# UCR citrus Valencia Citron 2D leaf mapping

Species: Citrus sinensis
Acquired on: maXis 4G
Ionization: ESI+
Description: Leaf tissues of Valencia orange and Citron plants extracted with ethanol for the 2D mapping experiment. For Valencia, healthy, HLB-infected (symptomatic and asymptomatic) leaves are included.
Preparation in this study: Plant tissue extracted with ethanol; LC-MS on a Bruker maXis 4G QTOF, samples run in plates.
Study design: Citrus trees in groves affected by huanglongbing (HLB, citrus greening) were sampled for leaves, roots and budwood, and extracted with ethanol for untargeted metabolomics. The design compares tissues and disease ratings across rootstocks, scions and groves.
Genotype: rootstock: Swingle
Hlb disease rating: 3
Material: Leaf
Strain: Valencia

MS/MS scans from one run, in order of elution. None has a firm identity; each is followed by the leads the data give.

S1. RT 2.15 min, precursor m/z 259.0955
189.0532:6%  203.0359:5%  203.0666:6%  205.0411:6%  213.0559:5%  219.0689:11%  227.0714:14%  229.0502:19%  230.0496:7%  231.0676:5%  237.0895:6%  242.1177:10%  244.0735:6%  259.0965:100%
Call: Tentative composition C15H15O4+.

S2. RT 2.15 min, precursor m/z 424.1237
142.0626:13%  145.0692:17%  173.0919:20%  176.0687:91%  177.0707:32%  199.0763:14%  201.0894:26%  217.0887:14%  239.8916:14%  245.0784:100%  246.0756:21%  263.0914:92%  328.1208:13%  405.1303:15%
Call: Tentative composition C19H22NO10+.

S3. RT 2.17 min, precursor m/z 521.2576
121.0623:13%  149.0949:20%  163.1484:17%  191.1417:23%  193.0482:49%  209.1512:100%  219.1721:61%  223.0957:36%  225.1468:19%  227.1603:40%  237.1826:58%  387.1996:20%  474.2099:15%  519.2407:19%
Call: Ion C24H41O12+, likely [M+H]+ of C24H40O12; structure open. A better scan would help confirm this.
